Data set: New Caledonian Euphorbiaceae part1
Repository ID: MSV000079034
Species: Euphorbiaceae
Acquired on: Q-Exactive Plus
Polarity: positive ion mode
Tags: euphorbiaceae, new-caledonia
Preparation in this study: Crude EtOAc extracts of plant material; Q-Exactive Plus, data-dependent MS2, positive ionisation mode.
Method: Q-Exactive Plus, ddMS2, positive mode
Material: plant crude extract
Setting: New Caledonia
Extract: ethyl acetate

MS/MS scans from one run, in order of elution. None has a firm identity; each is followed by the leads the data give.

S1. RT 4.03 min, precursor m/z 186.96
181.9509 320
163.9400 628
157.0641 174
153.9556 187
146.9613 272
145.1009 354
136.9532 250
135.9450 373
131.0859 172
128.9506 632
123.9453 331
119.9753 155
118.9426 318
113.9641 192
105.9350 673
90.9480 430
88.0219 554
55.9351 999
Reads as inorganic or metal-containing ion. (p = 0.80)

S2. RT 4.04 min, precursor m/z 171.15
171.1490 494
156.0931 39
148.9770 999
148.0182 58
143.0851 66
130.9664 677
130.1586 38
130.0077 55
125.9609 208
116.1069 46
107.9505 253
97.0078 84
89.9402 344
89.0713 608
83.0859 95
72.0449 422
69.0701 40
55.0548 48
Small ions: 89.0713 C3H9N2O+, 83.0859 C6H11+, 72.0449 C3H6NO+.

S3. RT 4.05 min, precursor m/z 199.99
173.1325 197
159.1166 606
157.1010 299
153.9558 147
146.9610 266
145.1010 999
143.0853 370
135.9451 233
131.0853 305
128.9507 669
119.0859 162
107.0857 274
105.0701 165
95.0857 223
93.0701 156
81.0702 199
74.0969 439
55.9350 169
Probably not a sample metabolite as such: iron adduct ion, FeC4H13O3Cl+. A better scan would help confirm this. (p = 0.92)

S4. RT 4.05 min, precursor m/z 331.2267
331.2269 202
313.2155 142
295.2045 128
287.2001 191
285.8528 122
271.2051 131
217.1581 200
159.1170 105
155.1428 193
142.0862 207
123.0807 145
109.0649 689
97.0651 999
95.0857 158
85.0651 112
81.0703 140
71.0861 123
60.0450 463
Small ions: 159.1170 C12H15+, 155.1428 C10H19O+, 123.0807 C8H11O+, 109.0649 C7H9O+, 97.0651 C6H9O+, 95.0857 C7H11+, 85.0651 C5H9O+, 81.0703 C6H9+, 71.0861 C5H11+, 60.0450 C2H6NO+.

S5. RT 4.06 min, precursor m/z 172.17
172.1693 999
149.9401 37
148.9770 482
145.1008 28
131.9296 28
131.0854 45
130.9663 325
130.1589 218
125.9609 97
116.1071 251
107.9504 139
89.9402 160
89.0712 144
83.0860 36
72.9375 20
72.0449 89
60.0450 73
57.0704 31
Small ions: 130.1589 C8H20N+, 116.1071 C6H14NO+, 83.0860 C6H11+, 72.0449 C3H6NO+, 60.0450 C2H6NO+, 57.0704 C4H9+.

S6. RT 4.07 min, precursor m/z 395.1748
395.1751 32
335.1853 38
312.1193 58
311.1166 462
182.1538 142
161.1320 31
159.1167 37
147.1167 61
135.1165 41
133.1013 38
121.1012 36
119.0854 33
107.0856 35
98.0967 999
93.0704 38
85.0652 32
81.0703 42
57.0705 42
Small ions: 98.0967 C6H12N+.

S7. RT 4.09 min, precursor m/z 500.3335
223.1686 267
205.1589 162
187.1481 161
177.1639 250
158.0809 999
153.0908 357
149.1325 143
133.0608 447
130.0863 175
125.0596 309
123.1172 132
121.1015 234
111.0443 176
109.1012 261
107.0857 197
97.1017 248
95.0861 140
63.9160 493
Small ions: 158.0809 C7H12NO3+, 149.1325 C11H17+, 130.0863 C6H12NO2+, 125.0596 C7H9O2+, 111.0443 C6H7O2+, 109.1012 C8H13+, 107.0857 C8H11+, 97.1017 C7H13+, 95.0861 C7H11+.

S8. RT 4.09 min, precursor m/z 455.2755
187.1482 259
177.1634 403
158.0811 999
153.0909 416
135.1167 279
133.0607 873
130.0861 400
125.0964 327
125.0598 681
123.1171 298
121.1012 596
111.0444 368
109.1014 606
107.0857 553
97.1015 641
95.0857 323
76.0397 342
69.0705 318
Small ions: 158.0811 C7H12NO3+, 130.0861 C6H12NO2+, 125.0964 C8H13O+, 125.0598 C7H9O2+, 111.0444 C6H7O2+, 109.1014 C8H13+, 107.0857 C8H11+, 97.1015 C7H13+, 95.0857 C7H11+, 76.0397 C2H6NO2+, 69.0705 C5H9+.

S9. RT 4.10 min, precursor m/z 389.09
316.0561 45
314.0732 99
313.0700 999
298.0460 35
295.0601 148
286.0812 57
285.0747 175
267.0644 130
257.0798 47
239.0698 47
Reads as metal adduct ion. (p = 0.77)

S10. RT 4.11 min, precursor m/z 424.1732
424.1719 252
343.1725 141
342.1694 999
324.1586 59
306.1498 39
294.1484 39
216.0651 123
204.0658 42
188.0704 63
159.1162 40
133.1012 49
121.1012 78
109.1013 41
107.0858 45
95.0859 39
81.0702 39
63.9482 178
Unassigned.

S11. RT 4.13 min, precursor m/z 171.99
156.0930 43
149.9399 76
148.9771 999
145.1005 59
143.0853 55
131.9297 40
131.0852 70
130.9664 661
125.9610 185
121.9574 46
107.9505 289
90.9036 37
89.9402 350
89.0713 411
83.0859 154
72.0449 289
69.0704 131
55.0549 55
Reads as inorganic or metal-containing ion. (p = 0.80)

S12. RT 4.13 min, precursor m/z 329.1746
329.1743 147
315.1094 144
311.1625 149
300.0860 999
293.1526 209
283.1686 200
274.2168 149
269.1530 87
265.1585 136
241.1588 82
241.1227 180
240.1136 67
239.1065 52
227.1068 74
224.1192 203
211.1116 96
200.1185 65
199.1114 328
No annotation.

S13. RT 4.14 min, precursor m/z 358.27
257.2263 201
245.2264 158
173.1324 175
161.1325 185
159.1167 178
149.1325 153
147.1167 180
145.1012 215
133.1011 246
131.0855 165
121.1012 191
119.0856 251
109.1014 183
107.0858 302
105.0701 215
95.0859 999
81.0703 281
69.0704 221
Small ions: 161.1325 C12H17+, 149.1325 C11H17+, 145.1012 C11H13+, 131.0855 C10H11+, 119.0856 C9H11+, 109.1014 C8H13+, 107.0858 C8H11+, 105.0701 C8H9+, 95.0859 C7H11+, 81.0703 C6H9+, 69.0704 C5H9+.

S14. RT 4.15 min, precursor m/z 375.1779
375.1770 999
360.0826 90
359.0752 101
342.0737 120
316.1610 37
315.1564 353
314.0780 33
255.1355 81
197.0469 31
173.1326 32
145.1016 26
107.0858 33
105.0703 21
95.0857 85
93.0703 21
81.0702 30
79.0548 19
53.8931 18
Small ions: 173.1326 C13H17+, 145.1016 C11H13+, 107.0858 C8H11+, 105.0703 C8H9+, 95.0857 C7H11+, 93.0703 C7H9+, 81.0702 C6H9+, 79.0548 C6H7+.

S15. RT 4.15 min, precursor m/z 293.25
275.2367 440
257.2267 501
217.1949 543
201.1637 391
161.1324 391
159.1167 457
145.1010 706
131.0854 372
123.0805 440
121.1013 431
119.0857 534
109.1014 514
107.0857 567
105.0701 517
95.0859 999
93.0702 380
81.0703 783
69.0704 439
Small ions: 93.0702 C7H9+, 81.0703 C6H9+, 69.0704 C5H9+.

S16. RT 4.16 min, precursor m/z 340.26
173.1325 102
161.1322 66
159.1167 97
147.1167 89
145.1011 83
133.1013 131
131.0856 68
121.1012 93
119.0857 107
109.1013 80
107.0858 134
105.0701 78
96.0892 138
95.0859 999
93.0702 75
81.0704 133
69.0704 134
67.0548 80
Small ions: 173.1325 C13H17+, 161.1322 C12H17+, 159.1167 C12H15+, 145.1011 C11H13+, 131.0856 C10H11+, 119.0857 C9H11+, 109.1013 C8H13+, 107.0858 C8H11+, 105.0701 C8H9+, 95.0859 C7H11+, 93.0702 C7H9+, 81.0704 C6H9+, 69.0704 C5H9+, 67.0548 C5H7+.

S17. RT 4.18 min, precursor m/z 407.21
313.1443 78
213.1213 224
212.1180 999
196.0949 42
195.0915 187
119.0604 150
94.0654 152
Small ions: 119.0604 C7H7N2+, 94.0654 C6H8N+.

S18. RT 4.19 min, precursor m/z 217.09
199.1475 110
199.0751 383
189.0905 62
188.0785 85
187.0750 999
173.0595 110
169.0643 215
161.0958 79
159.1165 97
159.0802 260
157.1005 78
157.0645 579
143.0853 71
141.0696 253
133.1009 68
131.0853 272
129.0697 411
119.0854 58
Small ions: 143.0853 C11H11+, 141.0696 C11H9+.

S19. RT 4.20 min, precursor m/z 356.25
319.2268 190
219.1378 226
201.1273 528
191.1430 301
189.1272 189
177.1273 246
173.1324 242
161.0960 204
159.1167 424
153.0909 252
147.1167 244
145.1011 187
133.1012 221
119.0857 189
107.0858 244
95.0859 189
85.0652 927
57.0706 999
Small ions: 145.1011 C11H13+, 119.0857 C9H11+, 107.0858 C8H11+, 95.0859 C7H11+, 85.0652 C5H9O+.

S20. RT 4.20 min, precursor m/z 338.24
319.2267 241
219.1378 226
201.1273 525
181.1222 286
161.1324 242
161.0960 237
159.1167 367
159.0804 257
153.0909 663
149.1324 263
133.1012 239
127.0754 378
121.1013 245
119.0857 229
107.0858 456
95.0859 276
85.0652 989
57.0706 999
Ion formula probably C20H33O4+. The selected precursor is its M+1 isotope peak. (p = 0.66)

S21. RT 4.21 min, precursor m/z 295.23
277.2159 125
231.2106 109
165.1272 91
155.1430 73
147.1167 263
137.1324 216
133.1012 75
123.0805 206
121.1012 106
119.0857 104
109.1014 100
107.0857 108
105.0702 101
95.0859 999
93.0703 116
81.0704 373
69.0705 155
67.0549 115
Small ions: 95.0859 C7H11+, 93.0703 C7H9+, 81.0704 C6H9+, 69.0705 C5H9+, 67.0549 C5H7+.

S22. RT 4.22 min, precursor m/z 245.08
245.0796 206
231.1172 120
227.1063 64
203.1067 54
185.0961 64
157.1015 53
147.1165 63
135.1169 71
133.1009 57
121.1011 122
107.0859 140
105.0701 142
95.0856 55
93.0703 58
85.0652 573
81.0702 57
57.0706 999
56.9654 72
Small ions: 157.1015 C12H13+, 107.0859 C8H11+, 105.0701 C8H9+, 95.0856 C7H11+, 93.0703 C7H9+, 85.0652 C5H9O+, 81.0702 C6H9+.

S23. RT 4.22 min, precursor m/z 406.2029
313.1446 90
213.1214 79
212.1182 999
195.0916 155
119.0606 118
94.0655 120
Small ions: 119.0606 C7H7N2+, 94.0655 C6H8N+.

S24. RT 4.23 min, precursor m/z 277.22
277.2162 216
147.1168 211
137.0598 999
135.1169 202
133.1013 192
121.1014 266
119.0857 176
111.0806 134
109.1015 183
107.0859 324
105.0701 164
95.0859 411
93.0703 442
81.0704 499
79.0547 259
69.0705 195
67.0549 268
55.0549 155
Small ions: 69.0705 C5H9+, 67.0549 C5H7+.

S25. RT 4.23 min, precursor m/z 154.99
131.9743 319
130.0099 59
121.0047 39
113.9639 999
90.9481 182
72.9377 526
Reads as inorganic or metal-containing ion. (p = 0.80)
